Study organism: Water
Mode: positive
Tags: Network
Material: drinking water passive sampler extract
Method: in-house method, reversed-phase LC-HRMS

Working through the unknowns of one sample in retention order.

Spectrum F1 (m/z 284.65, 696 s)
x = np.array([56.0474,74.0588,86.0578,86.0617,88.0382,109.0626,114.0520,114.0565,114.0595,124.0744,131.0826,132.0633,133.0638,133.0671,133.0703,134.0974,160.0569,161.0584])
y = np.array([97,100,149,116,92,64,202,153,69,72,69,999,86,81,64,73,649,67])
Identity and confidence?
No confident match or formula.

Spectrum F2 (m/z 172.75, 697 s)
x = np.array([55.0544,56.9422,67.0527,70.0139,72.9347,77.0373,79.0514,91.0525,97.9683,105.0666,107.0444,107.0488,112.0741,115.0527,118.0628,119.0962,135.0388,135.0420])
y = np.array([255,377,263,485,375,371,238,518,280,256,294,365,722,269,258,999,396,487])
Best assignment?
No confident match or formula.

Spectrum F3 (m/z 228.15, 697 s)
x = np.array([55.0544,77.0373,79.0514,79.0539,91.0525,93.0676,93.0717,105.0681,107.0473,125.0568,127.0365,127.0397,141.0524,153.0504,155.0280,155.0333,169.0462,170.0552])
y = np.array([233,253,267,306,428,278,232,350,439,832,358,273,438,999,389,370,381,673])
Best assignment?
Fragments with one fitting formula: 79.0539 C6H7+, 55.0544 C4H7+.

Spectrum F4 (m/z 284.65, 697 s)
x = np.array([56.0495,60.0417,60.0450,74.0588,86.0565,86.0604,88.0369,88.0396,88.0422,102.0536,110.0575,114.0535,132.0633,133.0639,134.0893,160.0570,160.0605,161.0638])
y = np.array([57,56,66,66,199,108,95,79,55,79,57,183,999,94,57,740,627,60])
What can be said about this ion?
Fragments with one fitting formula: 56.0495 C3H6N+.

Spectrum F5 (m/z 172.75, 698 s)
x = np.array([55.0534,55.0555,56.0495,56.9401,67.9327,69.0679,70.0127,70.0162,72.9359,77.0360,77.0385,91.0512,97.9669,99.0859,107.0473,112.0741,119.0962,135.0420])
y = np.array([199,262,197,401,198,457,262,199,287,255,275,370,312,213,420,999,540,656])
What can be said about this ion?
No annotation.

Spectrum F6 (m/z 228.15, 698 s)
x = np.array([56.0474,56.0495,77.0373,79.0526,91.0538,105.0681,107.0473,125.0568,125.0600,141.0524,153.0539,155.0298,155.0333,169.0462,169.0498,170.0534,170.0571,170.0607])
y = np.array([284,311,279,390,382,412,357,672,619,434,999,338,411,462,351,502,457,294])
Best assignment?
Fragments with one fitting formula: 91.0538 C7H7+, 56.0495 C3H6N+. Commonly read as 91.0538 (benzyl or tropylium), though other structures fit.

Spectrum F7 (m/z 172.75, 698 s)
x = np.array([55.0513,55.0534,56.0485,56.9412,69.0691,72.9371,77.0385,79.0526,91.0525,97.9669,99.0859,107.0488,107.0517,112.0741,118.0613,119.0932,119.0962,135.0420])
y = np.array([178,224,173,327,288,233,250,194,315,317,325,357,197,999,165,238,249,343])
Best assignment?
Unassigned.

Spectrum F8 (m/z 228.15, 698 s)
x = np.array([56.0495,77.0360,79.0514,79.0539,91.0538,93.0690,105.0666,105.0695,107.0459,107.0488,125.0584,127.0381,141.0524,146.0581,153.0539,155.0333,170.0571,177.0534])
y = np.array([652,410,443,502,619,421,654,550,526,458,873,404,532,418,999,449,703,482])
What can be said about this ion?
Fragments with one fitting formula: 105.0695 C8H9+, 91.0538 C7H7+, 79.0539 C6H7+, 56.0495 C3H6N+. Commonly read as 91.0538 (benzyl or tropylium), though other structures fit.
